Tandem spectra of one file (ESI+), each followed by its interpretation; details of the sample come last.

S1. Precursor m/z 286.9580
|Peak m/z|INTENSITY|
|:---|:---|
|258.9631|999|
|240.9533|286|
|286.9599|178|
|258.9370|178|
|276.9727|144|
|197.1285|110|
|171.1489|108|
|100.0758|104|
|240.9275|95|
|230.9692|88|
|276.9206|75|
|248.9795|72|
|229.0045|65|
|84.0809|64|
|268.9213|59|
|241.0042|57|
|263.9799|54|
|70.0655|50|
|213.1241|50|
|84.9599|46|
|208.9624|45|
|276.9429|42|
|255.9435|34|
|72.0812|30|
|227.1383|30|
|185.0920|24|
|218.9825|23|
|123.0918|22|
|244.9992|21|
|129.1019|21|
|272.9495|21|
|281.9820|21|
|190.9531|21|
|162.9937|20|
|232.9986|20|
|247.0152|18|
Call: Reads as inorganic or metal-containing ion. Estimated probability 0.65. RT 15 s.

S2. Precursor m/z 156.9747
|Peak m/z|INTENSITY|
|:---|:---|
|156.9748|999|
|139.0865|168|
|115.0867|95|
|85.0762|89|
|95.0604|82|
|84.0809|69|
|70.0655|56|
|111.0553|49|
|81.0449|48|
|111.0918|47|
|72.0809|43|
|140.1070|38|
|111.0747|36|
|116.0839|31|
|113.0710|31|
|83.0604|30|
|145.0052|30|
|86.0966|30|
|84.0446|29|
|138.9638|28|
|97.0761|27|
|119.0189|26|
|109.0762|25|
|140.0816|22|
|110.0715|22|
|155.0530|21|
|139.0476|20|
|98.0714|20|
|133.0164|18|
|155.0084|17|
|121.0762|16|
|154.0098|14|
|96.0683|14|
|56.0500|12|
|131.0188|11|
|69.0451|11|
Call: Losses from the precursor: H2O to 138.9638. RT 16 s.

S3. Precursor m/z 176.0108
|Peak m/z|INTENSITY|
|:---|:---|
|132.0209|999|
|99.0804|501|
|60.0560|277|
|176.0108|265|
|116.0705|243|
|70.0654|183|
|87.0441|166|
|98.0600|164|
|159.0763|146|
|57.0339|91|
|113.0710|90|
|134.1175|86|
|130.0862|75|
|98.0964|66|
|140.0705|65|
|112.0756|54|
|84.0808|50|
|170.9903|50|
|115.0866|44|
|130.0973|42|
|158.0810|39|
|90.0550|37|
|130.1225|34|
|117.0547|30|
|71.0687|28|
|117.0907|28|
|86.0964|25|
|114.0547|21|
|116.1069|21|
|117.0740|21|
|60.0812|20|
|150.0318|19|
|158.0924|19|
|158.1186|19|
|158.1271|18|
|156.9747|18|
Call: Losses from the precursor: CO2 to 132.0209. By mass alone: 87.0441 C4H7O2+, 57.0339 C3H5O+. RT 18 s.

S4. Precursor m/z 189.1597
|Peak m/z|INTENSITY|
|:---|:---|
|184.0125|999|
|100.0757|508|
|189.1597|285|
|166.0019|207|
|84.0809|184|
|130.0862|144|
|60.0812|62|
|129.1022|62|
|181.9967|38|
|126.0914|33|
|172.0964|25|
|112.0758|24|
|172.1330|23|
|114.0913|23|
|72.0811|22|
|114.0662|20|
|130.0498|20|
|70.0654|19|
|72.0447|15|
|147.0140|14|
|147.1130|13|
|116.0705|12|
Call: Ion formula C9H21N2O2+; adduct and structure open. Some main peaks are unassigned, so the spectrum may be mixed. RT 18 s.

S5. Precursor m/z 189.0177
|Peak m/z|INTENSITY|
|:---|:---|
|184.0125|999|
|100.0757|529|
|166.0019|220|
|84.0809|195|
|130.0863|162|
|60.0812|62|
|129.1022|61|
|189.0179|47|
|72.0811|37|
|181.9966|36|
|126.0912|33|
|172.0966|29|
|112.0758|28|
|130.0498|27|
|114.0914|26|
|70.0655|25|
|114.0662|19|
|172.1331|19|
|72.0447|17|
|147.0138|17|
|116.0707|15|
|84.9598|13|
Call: Not annotated. RT 19 s.

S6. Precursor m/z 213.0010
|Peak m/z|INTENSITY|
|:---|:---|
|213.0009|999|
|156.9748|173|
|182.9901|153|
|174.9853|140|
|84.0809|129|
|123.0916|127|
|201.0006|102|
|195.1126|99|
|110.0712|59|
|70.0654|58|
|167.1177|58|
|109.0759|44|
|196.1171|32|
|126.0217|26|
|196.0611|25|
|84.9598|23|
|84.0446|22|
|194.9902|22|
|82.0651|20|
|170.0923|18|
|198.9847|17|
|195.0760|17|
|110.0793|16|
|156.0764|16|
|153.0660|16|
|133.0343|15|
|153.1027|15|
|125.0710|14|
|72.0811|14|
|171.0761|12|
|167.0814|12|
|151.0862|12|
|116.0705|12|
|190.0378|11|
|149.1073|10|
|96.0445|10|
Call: Losses from the precursor: H2O to 194.9902, CH2O to 182.9901. RT 20 s.

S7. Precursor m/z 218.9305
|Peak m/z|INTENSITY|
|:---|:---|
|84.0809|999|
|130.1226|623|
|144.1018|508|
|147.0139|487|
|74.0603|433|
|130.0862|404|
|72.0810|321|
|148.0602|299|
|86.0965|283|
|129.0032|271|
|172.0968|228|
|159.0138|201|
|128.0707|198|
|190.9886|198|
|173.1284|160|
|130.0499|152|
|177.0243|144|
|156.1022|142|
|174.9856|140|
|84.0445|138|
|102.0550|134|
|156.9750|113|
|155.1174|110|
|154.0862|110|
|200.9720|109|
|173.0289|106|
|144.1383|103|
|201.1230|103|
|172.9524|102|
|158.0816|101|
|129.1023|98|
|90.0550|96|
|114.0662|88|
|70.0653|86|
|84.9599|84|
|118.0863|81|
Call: Unknown. RT 20 s.

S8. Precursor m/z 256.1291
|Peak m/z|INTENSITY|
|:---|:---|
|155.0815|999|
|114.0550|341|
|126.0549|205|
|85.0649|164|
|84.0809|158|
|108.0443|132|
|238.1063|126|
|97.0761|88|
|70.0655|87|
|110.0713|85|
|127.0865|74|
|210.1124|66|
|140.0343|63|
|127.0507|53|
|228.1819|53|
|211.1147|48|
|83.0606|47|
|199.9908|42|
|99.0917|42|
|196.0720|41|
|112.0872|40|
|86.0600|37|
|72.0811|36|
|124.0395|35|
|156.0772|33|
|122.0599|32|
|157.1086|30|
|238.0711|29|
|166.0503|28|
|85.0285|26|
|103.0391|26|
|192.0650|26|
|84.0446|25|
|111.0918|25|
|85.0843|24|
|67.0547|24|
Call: Ranked ion formulas (unconfirmed): C11H18N3O4+ (85% of fragment height). The first would be C11H17N3O4 as [M+H]+. Assuming C11H18N3O4+: fragment formulas: 196.0720 C8H10N3O3+, 155.0815 C7H11N2O2+, 140.0343 C6H6NO3+, 127.0865 C6H11N2O+, 127.0507 C5H7N2O2+, 126.0549 C6H8NO2+, 114.0550 C5H8NO2+, 112.0872 C5H10N3+, 110.0713 C5H8N3+, 108.0443 C6H6NO+, 99.0917 C5H11N2+, 97.0761 C5H9N2+, 85.0649 C5H9O+, 84.0809 C5H10N+, 83.0606 C4H7N2+, 70.0655 C4H8N+. RT 21 s.

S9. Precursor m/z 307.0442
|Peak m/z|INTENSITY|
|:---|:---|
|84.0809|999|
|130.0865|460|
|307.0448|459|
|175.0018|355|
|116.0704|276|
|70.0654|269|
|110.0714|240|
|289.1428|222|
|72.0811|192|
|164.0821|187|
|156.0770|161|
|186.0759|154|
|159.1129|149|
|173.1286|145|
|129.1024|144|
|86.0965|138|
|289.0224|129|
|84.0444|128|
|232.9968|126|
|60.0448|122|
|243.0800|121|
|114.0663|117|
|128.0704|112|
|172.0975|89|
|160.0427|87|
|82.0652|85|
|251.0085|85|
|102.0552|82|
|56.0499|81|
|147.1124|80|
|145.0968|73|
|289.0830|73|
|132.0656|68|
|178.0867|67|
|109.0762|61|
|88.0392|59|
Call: Losses from the precursor: C5H8O4 to 175.0018. By mass alone: 156.0770 C6H10N3O2+, 132.0656 C5H10NO3+, 130.0865 C6H12NO2+, 128.0704 C6H10NO2+, 116.0704 C5H10NO2+, 114.0663 C4H8N3O+, 110.0714 C5H8N3+, 102.0552 C4H8NO2+, 88.0392 C3H6NO2+, 86.0965 C5H12N+, 84.0809 C5H10N+, 84.0444 C4H6NO+, 82.0652 C5H8N+, 72.0811 C4H10N+, 70.0654 C4H8N+, 60.0448 C2H6NO+, 56.0499 C3H6N+. RT 23 s.

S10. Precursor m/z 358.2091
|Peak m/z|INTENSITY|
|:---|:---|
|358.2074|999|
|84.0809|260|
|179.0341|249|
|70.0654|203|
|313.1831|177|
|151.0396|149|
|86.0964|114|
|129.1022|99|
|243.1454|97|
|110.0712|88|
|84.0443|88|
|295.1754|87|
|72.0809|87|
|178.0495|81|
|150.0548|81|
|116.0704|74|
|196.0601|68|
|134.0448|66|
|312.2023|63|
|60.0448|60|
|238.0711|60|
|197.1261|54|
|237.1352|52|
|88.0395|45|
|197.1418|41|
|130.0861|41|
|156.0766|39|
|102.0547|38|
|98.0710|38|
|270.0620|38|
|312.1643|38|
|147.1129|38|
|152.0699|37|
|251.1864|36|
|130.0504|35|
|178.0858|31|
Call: By mass alone: 156.0766 C6H10N3O2+, 147.1129 C6H15N2O2+, 130.0861 C6H12NO2+, 130.0504 C5H8NO3+, 129.1022 C6H13N2O+, 116.0704 C5H10NO2+, 110.0712 C5H8N3+, 102.0547 C4H8NO2+, 98.0710 C4H8N3+, 88.0395 C3H6NO2+, 86.0964 C5H12N+, 84.0809 C5H10N+, 84.0443 C4H6NO+, 72.0809 C4H10N+, 70.0654 C4H8N+, 60.0448 C2H6NO+. RT 26 s.

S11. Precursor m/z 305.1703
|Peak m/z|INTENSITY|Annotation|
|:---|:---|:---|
|305.1715|999|C13H25N2O6+ (precursor)|
|84.0809|611|C5H10N+|
|259.1657|413|C12H23N2O4+ (loss of CH2O2)|
|70.0653|281|C4H8N+|
|148.0970|206|C6H14NO3+ (loss of C7H11NO3)|
|129.1021|202|C6H13N2O+ (loss of C7H12O5)|
|130.0861|199|C6H12NO2+ (loss of C7H13NO4)|
|110.0713|157||
|72.0812|154|C4H10N+|
|86.0966|149|C5H12N+|
|158.0810|132|C7H12NO3+ (loss of C6H13NO3)|
|132.0843|119||
|116.0704|114|C5H10NO2+ (loss of C8H15NO4)|
|213.1583|114||
|207.0174|107||
|144.1020|98|C7H14NO2+ (loss of C6H11NO4)|
|112.0868|97||
|156.0762|96||
|128.0703|94|C6H10NO2+ (loss of C7H15NO4)|
|189.0068|92||
|160.0973|86|C7H14NO3+ (loss of C6H11NO3)|
|215.0399|78||
|120.0809|76|C8H10N+ (loss of C5H15NO6)|
|84.0447|71|C4H6NO+|
|112.0756|61|C6H10NO+ (loss of C7H15NO5)|
|85.0647|59|C5H9O+|
|158.1184|55|C8H16NO2+ (loss of C5H9NO4)|
|215.1024|54|C9H15N2O4+ (loss of C4H10O2)|
|241.1193|52|C11H17N2O4+ (loss of C2H8O2)|
|124.0871|51||
|95.0605|51|C5H7N2+|
|114.0915|50|C6H12NO+ (loss of C7H13NO5)|
|70.0291|49|C3H4NO+|
|151.9917|45||
|124.0766|45|C7H10NO+ (loss of C6H15NO5)|
|221.9898|44||
Call: Ion formula probably C13H25N2O6+. Estimated probability 0.67. RT 27 s.

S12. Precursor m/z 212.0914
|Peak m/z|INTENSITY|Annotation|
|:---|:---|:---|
|194.0812|999|C10H12NO3+ (loss of H2O)|
|176.0707|492|C10H10NO2+ (loss of 2 H2O)|
|212.0910|332|C10H14NO4+ (precursor)|
|148.0756|56|C9H10NO+ (loss of CH2O2 + H2O)|
|154.0499|46|C7H8NO3+ (*Nc1cc(C(=O)O)ccc1O)|
|120.0807|41|C8H10N+ (loss of C2H4O4)|
|136.0393|25||
|153.0418|18||
|195.1124|15||
|189.0072|15||
|152.0341|14||
|155.0535|12||
|166.0851|12||
|150.0914|10||
Call: Likely CC(O)CNc1cc(C(=O)O)ccc1O (C10H13NO4, [M+H]+). Class: Benzene and substituted derivatives. Estimated probability 0.71. RT 27 s.
Ranked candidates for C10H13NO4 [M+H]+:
  0.71 CC(O)CNc1cc(C(=O)O)ccc1O
  0.29 something else

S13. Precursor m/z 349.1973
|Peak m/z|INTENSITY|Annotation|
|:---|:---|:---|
|349.1966|999|C15H29N2O7+ (precursor)|
|174.1125|832|C8H16NO3+ (loss of C7H13NO4)|
|303.1910|183|C14H27N2O5+ (loss of CH2O2)|
|303.1459|148||
|84.0808|137|C5H10N+|
|331.1393|110||
|85.0649|101|C5H9O+|
|128.1070|91|C7H14NO+|
|109.0758|77|C6H9N2+|
|86.0966|75|C5H12N+|
|70.0654|61|C4H8N+|
|129.1019|41|C6H13N2O+|
|257.1865|36|C13H25N2O3+ (loss of C2H4O4)|
|84.0446|35|C4H6NO+|
|72.0809|33||
|116.0707|31||
|121.0760|30||
|187.1438|30||
|80.0497|29||
|102.0551|27||
|148.0966|27||
|182.0919|25||
|128.0705|24||
|60.0447|24||
|83.0604|23||
|122.0601|22||
|173.1293|21||
|188.1467|20||
|130.0859|20||
|134.0601|19||
|112.0756|18||
|153.0659|17||
|129.0647|17||
|215.1370|16||
|318.1063|16||
|170.9979|15||
Call: Likely formula C15H28N2O7 ([M+H]+, ion C15H29N2O7+). Class: Carboxylic acids and derivatives. Estimated probability 0.86. RT 27 s.

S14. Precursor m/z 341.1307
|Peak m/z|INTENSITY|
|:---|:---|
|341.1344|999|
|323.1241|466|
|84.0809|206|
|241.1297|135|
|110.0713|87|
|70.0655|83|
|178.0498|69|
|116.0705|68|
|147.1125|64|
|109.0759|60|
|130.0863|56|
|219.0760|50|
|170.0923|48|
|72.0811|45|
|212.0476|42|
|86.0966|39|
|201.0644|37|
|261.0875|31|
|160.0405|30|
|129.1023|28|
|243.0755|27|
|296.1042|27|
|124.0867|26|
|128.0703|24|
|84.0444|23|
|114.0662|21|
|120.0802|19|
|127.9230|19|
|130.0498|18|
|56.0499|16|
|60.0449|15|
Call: By mass alone: 147.1125 C6H15N2O2+, 130.0863 C6H12NO2+, 129.1023 C6H13N2O+, 128.0703 C6H10NO2+, 124.0867 C6H10N3+, 116.0705 C5H10NO2+, 110.0713 C5H8N3+, 109.0759 C6H9N2+, 86.0966 C5H12N+, 84.0809 C5H10N+, 72.0811 C4H10N+, 70.0655 C4H8N+. RT 27 s.

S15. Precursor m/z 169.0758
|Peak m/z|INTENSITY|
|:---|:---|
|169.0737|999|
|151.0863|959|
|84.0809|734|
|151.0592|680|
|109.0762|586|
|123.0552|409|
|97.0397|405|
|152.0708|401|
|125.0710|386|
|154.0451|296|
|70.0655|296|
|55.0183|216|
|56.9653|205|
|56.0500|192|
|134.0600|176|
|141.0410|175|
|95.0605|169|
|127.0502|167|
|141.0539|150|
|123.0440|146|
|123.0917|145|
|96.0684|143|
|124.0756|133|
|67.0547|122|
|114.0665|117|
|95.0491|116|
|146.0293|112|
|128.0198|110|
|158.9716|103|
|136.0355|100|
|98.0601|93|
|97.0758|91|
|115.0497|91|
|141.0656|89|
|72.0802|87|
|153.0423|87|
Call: Ion formula probably C11H9N2+. This spectrum alone may not be enough to confirm it. RT 28 s.

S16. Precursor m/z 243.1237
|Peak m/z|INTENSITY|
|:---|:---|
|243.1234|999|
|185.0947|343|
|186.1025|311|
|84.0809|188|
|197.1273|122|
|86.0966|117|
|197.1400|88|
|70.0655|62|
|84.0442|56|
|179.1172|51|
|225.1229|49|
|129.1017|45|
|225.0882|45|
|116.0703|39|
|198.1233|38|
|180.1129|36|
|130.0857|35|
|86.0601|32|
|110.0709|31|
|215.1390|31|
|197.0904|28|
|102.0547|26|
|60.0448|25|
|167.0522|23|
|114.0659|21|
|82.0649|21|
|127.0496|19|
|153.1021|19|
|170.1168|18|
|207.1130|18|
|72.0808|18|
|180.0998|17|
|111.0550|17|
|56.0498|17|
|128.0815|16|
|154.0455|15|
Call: Ranked ion formulas (unconfirmed): C13H15N4O+ (59% of fragment height). The first would be C13H14N4O as [M+H]+. Assuming C13H15N4O+: fragments: 186.1025 C11H12N3+, 128.0815 C5H10N3O+, 114.0659 C4H8N3O+, 111.0550 C5H7N2O+, 110.0709 C5H8N3+, 86.0601 C4H8NO+, 84.0809 C5H10N+, 84.0442 C4H6NO+, 82.0649 C5H8N+, 72.0808 C4H10N+, 70.0655 C4H8N+, 60.0448 C2H6NO+, 56.0498 C3H6N+. RT 28 s.

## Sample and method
Organism or sample type: Homo sapiens
MS platform: Q Exactive
Sample: treatment: Rox diet; clinical group: rheumatoid arthritis; time: 14 days after diet start; material: feces
Study: Pilot Data - Human Rheumatoid arthritis
